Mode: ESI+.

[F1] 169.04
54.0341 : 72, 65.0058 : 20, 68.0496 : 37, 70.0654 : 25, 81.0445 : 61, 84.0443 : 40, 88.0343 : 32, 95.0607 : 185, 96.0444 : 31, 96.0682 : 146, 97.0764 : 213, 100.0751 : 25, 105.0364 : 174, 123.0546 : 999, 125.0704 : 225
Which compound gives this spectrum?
Small ions: 95.0607 C5H7N2+. Elutes at 6.5 min.

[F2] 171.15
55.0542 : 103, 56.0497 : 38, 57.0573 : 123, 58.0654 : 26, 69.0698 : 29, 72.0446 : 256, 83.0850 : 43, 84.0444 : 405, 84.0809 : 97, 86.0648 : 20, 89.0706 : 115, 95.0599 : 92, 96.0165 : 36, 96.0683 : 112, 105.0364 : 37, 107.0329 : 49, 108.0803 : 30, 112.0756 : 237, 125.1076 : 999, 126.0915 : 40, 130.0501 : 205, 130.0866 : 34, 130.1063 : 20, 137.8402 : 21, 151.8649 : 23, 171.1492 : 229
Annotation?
Small ions: 125.1076 C7H13N2+, 112.0756 C6H10NO+, 89.0706 C3H9N2O+, 84.0809 C5H10N+, 84.0444 C4H6NO+, 72.0446 C3H6NO+, 55.0542 C4H7+. Possible markers: 84.0444 (glutamate or glutamine fragment). Elutes at 6.5 min.

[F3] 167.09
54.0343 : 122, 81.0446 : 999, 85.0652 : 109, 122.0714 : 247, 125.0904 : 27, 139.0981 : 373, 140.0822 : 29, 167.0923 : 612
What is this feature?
Small ions: 54.0343 C3H4N+. Elutes at 6.5 min.

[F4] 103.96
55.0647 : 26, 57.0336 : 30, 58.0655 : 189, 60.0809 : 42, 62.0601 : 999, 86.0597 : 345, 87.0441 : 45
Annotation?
No annotation. Elutes at 6.5 min.

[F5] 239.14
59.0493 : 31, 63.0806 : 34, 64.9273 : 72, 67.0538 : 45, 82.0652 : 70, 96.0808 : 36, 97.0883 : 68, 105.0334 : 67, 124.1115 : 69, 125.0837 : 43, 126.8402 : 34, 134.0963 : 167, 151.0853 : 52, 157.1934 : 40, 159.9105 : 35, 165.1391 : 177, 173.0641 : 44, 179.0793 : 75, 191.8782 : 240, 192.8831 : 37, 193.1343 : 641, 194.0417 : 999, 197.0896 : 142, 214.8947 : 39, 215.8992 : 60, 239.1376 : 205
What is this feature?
Small ions: 165.1391 C10H17N2+, 134.0963 C9H12N+, 124.1115 C8H14N+, 82.0652 C5H8N+. Elutes at 6.5 min.

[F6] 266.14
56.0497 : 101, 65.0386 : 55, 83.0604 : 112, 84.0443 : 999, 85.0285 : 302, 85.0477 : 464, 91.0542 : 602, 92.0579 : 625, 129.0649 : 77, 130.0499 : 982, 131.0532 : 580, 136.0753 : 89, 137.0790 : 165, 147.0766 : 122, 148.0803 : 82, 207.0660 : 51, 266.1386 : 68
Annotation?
Small ions: 136.0753 C8H10NO+, 130.0499 C5H8NO3+, 91.0542 C7H7+, 85.0285 C4H5O2+, 84.0443 C4H6NO+, 83.0604 C4H7N2+, 65.0386 C5H5+, 56.0497 C3H6N+. Possible markers: 91.0542 (benzyl or tropylium), 84.0443 (glutamate or glutamine fragment). Elutes at 6.5 min.

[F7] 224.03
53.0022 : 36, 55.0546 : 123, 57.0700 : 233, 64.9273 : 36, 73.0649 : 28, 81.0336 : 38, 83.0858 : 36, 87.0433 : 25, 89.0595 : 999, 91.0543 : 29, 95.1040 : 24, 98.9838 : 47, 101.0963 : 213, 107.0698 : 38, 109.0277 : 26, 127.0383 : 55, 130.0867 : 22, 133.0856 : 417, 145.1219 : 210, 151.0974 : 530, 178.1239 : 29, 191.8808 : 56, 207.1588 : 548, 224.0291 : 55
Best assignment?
Small ions: 89.0595 C4H9O2+. Possible markers: 89.0595 (polyethylene glycol unit). Elutes at 6.5 min.

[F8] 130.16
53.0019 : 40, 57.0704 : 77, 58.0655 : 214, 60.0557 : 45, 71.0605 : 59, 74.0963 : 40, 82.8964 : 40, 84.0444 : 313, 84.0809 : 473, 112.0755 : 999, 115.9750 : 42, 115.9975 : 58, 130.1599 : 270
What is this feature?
Small ions: 58.0655 C3H8N+, 57.0704 C4H9+. Elutes at 6.5 min.

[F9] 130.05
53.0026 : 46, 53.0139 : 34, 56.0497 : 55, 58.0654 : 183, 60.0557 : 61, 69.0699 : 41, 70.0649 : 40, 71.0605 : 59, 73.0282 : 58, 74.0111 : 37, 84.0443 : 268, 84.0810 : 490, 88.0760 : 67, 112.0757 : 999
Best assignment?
Small ions: 84.0443 C4H6NO+, 73.0282 C3H5O2+, 58.0654 C3H8N+, 56.0497 C3H6N+. Possible markers: 84.0443 (glutamate or glutamine fragment). Elutes at 6.5 min.

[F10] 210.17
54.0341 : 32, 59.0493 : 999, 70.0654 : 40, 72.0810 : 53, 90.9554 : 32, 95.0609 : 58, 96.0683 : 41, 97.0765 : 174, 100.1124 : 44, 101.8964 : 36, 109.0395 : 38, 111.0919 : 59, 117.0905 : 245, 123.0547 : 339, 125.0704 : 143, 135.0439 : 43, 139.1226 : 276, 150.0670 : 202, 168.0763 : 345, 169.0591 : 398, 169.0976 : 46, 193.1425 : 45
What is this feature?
Small ions: 139.1226 C8H15N2+, 111.0919 C6H11N2+, 97.0765 C5H9N2+, 95.0609 C5H7N2+. Elutes at 6.5 min.

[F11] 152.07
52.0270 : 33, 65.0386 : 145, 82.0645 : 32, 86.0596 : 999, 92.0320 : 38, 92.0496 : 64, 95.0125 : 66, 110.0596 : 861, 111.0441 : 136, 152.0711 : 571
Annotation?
Small ions: 111.0441 C6H7O2+, 95.0125 C5H3O2+, 92.0496 C6H6N+, 86.0596 C4H8NO+, 65.0386 C5H5+. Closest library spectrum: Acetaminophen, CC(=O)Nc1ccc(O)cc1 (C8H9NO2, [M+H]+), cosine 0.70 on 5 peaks; too weak to name it. Elutes at 6.5 min.

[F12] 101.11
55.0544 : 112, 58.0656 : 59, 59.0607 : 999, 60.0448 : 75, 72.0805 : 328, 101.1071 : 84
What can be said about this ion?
Unknown. Elutes at 6.6 min.

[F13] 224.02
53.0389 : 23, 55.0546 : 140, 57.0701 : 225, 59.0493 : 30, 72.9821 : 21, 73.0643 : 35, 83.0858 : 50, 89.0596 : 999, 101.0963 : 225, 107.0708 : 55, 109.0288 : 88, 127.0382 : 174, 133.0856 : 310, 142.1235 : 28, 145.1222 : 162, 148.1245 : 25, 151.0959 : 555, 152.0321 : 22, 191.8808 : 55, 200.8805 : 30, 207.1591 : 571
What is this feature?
Small ions: 109.0288 C6H5O2+. Elutes at 6.6 min.

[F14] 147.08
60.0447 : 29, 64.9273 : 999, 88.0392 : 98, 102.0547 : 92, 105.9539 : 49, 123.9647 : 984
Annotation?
Reads as inorganic or metal-containing ion. Confidence 0.80. Elutes at 6.6 min.

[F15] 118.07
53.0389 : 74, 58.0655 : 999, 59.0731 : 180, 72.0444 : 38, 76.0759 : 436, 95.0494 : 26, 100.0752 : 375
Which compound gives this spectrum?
Small ions: 58.0655 C3H8N+. Elutes at 6.6 min.

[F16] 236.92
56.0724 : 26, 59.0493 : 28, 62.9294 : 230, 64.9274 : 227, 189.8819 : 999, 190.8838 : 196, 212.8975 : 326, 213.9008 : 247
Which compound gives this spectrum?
Reads as inorganic or metal-containing ion. Confidence 0.80. Elutes at 6.6 min.

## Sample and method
Species: Homo sapiens
Acquired on: Q Exactive
Study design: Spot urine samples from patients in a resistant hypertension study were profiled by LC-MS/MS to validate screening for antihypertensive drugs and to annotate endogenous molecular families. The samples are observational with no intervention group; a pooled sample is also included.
Smoking: ExSmoker
Extract: chloroform/methanol/water (1:3:1)
Method: pHILIC, Q Exactive, positive mode MS/MS
Clinical group: resistant hypertension patients
Material: urine
Dataset: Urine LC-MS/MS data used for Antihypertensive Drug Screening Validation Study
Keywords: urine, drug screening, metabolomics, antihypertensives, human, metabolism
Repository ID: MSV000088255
